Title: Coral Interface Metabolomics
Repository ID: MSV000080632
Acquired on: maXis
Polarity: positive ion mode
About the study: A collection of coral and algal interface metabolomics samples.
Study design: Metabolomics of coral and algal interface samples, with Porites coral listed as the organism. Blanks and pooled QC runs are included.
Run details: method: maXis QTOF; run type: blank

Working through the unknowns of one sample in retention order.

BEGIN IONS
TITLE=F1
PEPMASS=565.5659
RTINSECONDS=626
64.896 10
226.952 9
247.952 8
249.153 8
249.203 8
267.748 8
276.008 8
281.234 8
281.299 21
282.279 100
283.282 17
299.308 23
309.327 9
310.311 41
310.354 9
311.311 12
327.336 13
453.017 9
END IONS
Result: Best ion formula, uncertain: C36H73N2O2+.
Candidates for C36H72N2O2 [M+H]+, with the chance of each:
- N-[2-(hexadecanoylamino)ethyl]octadecanamide, CCCCCCCCCCCCCCCCCC(=O)NCCNC(=O)CCCCCCCCCCCCCCC: 21%
- N-[4-(hexadecanoylamino)butyl]hexadecanamide, CCCCCCCCCCCCCCCC(=O)NCCCCNC(=O)CCCCCCCCCCCCCCC: 4%
- other: 75%
Assigned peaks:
- m/z 282.279 C18H36NO+
- m/z 309.327 C20H41N2+
- m/z 310.311 C20H40NO+
- m/z 327.336 C20H43N2O+

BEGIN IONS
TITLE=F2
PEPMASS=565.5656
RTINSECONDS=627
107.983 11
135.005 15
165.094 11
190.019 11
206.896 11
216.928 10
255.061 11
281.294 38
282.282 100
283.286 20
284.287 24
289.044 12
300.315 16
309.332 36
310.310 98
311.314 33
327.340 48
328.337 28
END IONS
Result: Best ion formula, uncertain: C36H73N2O2+.

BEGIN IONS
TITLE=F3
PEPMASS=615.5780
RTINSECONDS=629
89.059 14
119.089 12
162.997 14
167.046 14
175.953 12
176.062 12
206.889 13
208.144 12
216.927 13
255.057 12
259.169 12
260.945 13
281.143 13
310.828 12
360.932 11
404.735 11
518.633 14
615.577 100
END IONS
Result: Best ion formula, uncertain: C38H76N2NaO2+. Another ion of the same compound would help confirm this.

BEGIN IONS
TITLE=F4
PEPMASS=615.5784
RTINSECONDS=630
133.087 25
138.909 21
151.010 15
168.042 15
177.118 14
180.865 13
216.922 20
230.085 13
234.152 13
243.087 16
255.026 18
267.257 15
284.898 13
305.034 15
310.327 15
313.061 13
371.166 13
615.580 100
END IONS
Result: Best ion formula, uncertain: C38H76N2NaO2+. Another ion of the same compound would help confirm this. Much of the strong signal is not assigned to this ion.

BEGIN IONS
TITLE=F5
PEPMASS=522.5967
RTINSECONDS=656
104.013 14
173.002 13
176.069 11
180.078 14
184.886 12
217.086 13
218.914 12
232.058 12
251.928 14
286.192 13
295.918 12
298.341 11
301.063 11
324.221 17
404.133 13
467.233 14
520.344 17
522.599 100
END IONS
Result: Best ion formula, uncertain: C36H76N+. A better scan would help confirm this. Much of the strong signal is not assigned to this ion.

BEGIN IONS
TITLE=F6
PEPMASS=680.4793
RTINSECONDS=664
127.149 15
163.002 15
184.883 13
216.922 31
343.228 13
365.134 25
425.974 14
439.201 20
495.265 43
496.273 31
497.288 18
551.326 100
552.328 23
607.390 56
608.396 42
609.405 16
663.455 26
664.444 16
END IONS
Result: [M+NH4]+ of C42H63O4P; a weak lead is Tris(2,4-di-tert-butylphenyl)phosphate, CC(C)(C)c1ccc(OP(=O)(Oc2ccc(C(C)(C)C)cc2C(C)(C)C)Oc2ccc(C(C)(C)C)cc2C(C)(C)C)c(C(C)(C)C)c1 or something close to it.

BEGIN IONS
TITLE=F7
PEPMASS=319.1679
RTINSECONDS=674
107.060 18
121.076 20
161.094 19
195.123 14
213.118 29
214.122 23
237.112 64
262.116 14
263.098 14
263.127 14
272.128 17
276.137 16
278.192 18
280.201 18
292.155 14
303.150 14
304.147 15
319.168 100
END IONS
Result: Low-mass fragments fit 121.076 C7H9N2+, 107.060 C6H7N2+.

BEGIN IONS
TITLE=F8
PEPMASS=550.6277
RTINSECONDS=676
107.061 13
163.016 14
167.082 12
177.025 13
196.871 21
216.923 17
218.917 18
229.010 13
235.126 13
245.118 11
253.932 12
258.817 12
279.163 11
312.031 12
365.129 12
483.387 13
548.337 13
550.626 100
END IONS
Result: Best ion formula, uncertain: C38H80N+. A better scan would help confirm this. Much of the strong signal is not assigned to this ion.

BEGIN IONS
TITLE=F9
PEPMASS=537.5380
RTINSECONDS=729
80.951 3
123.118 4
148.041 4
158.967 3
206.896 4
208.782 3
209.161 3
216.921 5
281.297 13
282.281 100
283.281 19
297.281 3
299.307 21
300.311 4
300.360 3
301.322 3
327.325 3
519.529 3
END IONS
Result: Ion C34H69N2O2+, likely [M+H]+ of C34H68N2O2; structure open. A better scan would help confirm this.
Candidates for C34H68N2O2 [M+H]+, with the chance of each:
- N-[2-(hexadecanoylamino)ethyl]hexadecanamide, CCCCCCCCCCCCCCCC(=O)NCCNC(=O)CCCCCCCCCCCCCCC: 26%
- 2-hexyl-N-[2-(2-hexyldecanoylamino)ethyl]decanamide, CCCCCCCCC(CCCCCC)C(=O)NCCNC(=O)C(CCCCCC)CCCCCCCC: 4%
- other: 70%
Assigned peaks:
- m/z 282.281 C18H36NO+
- m/z 299.307 C18H39N2O+

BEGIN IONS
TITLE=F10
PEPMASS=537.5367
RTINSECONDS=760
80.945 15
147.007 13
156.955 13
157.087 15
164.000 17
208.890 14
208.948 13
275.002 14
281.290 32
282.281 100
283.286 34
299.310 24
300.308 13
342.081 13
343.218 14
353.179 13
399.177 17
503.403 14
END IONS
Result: Best ion formula, uncertain: C34H69N2O2+. A better scan would help confirm this. Much of the strong signal is not assigned to this ion.

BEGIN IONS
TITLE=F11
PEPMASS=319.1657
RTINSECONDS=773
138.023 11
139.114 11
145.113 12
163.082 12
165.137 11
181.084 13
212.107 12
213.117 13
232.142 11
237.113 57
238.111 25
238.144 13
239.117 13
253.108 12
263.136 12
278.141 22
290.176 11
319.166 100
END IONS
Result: No annotation.

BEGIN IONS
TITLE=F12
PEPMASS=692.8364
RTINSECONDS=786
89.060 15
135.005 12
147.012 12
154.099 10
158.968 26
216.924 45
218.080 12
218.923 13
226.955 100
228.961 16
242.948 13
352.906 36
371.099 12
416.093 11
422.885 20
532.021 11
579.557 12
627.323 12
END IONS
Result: Likely inorganic or metal-containing ion.
